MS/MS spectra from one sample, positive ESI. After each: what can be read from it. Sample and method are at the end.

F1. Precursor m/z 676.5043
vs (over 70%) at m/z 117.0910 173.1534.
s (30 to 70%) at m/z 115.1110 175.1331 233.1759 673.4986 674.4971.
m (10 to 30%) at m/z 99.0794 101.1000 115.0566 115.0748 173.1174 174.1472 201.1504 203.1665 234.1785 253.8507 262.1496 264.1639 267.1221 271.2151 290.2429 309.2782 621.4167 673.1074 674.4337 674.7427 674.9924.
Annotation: Fragments with one fitting formula: 173.1534 C10H21O2+, 173.1174 C9H17O3+, 117.0910 C6H13O2+, 115.0748 C6H11O2+. Elutes at 8.8 min.

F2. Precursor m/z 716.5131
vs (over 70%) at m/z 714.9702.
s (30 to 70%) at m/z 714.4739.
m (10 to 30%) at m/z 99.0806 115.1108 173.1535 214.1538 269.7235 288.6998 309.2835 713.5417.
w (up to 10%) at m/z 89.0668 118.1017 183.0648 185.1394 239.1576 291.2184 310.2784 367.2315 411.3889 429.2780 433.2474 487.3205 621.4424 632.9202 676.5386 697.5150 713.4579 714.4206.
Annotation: Fragments with one fitting formula: 173.1535 C10H21O2+, 99.0806 C6H11O+. Elutes at 9.0 min.

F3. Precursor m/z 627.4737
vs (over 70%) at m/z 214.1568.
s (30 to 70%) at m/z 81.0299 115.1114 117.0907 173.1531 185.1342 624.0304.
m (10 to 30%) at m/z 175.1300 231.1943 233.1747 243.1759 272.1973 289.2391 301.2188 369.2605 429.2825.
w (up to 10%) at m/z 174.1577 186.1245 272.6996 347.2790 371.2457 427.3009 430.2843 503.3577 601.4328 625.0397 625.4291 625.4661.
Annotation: Fragments with one fitting formula: 173.1531 C10H21O2+, 117.0907 C6H13O2+, 115.1114 C7H15O+. Elutes at 8.6 min.

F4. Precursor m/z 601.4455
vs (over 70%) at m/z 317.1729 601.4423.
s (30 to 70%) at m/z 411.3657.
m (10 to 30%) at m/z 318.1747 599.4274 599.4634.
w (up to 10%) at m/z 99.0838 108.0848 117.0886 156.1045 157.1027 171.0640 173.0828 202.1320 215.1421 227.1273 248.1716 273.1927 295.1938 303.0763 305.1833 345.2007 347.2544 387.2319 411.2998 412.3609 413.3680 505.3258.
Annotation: Ion formula probably C37H61O6+. A better scan would help confirm this. Elutes at 8.9 min.

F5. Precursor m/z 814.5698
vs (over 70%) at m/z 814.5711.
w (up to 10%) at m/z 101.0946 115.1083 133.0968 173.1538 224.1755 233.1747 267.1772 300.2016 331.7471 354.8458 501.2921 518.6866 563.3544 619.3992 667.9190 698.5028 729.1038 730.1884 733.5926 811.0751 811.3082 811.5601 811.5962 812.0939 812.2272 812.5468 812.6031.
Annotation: Fragments with one fitting formula: 173.1538 C10H21O2+, 133.0968 C5H13N2O2+. Elutes at 9.6 min.

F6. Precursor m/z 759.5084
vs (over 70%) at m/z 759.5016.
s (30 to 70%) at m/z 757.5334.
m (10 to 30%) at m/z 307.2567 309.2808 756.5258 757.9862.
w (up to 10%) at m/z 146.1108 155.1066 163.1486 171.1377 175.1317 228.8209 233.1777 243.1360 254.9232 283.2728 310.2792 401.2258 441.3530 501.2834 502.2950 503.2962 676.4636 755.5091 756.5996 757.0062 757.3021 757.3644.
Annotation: Fragments with one fitting formula: 171.1377 C10H19O2+, 155.1066 C9H15O2+. Elutes at 8.8 min.

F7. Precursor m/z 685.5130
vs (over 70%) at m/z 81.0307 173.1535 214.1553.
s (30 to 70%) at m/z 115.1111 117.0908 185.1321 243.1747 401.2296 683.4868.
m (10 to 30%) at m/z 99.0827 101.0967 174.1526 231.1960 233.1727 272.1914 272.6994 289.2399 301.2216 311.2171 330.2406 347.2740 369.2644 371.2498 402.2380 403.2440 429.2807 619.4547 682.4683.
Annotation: Fragments with one fitting formula: 173.1535 C10H21O2+, 117.0908 C6H13O2+, 115.1111 C7H15O+. Elutes at 8.9 min.

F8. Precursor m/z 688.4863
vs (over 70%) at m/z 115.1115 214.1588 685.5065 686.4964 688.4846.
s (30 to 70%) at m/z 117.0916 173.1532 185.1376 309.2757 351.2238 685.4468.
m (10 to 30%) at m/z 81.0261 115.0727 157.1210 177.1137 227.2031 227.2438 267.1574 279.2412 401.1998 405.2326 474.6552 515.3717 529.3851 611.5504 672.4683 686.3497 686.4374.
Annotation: Fragments with one fitting formula: 173.1532 C10H21O2+, 115.1115 C7H15O+. Elutes at 8.8 min.

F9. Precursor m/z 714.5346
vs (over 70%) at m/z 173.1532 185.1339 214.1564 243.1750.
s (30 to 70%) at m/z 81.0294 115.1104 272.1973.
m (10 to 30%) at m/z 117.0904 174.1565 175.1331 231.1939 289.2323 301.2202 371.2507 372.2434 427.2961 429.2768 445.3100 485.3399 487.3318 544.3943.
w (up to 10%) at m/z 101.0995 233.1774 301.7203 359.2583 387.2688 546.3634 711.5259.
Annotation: Fragments with one fitting formula: 173.1532 C10H21O2+, 117.0904 C6H13O2+. Elutes at 9.1 min.

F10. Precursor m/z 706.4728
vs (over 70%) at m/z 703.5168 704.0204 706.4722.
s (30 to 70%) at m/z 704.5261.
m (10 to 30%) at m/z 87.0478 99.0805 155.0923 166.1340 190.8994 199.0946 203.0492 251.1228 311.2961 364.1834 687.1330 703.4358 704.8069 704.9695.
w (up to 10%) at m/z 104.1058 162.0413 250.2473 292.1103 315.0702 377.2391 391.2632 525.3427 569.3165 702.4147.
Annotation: Fragments with one fitting formula: 155.0923 C6H11N4O+, 99.0805 C6H11O+. Elutes at 9.7 min.

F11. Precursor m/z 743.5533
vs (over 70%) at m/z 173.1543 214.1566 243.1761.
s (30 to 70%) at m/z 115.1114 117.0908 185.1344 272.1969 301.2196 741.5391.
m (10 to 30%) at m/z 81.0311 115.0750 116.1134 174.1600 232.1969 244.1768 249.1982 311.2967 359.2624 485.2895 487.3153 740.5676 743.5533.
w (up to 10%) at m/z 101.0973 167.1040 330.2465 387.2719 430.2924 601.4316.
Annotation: Fragments with one fitting formula: 117.0908 C6H13O2+, 115.1114 C7H15O+, 115.0750 C6H11O2+. Elutes at 9.2 min.

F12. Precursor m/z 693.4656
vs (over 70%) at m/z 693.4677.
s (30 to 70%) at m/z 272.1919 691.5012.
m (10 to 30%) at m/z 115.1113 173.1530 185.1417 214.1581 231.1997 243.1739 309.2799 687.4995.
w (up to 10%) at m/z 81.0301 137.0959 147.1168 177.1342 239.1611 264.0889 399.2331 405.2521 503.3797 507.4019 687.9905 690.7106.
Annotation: Fragments with one fitting formula: 173.1530 C10H21O2+, 147.1168 C11H15+, 137.0959 C9H13O+, 115.1113 C7H15O+. Elutes at 8.9 min.

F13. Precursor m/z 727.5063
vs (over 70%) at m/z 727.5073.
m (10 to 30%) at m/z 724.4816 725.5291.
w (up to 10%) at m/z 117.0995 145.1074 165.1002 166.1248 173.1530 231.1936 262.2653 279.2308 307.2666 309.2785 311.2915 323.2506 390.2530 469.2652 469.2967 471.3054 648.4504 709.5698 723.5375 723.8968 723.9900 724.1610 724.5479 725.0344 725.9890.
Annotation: Fragments with one fitting formula: 173.1530 C10H21O2+, 145.1074 C5H13N4O+. Elutes at 9.0 min.

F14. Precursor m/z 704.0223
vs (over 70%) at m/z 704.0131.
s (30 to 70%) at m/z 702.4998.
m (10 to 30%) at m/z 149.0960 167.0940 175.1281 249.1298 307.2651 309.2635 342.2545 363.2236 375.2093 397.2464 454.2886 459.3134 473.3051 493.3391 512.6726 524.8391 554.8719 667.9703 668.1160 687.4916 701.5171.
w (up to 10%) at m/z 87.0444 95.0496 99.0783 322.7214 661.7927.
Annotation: Fragments with one fitting formula: 149.0960 C10H13O+, 87.0444 C4H7O2+. Elutes at 9.7 min.

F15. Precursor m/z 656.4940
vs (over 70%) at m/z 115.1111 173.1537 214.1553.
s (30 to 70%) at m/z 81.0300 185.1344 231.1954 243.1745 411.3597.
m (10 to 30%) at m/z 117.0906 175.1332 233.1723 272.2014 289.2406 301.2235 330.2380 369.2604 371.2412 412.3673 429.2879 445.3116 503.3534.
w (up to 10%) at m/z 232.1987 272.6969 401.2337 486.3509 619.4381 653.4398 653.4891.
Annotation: Ion formula probably C33H70NO11+. The call may need more than this one scan. Elutes at 8.7 min.
Peak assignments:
243.1745 C17H23O+
231.1954 C13H27O3+
175.1332 C9H19O3+
173.1537 C10H21O2+
117.0906 C6H13O2+
115.1111 C7H15O+

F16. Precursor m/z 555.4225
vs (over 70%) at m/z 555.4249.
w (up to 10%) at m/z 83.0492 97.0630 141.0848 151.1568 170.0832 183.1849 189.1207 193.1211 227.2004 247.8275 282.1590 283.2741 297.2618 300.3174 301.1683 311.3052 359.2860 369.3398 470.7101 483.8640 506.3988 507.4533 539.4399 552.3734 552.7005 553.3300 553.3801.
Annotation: Fragments with one fitting formula: 83.0492 C5H7O+. Elutes at 8.5 min.

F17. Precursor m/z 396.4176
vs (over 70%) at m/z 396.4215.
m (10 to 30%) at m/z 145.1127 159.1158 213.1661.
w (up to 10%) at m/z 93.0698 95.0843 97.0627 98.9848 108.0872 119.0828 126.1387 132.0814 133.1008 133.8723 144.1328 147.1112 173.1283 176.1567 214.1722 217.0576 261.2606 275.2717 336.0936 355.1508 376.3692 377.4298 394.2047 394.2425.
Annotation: Fragments with one fitting formula: 173.1283 C8H17N2O2+, 133.1008 C10H13+, 93.0698 C7H9+. Elutes at 9.2 min.

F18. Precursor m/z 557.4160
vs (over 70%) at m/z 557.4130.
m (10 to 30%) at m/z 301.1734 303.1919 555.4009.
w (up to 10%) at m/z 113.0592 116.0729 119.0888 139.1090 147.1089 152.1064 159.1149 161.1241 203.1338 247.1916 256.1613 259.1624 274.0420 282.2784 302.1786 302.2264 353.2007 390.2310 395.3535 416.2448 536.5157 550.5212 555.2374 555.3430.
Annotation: Fragments with one fitting formula: 152.1064 C9H14NO+, 113.0592 C6H9O2+. Elutes at 8.7 min.

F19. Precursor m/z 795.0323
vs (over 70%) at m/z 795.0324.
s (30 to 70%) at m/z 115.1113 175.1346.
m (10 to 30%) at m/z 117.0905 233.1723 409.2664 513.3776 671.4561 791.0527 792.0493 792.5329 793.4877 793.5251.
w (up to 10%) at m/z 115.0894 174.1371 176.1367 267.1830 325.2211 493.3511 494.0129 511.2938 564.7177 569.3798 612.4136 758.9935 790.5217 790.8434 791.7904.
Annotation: Fragments with one fitting formula: 117.0905 C6H13O2+, 115.1113 C7H15O+. Elutes at 9.6 min.
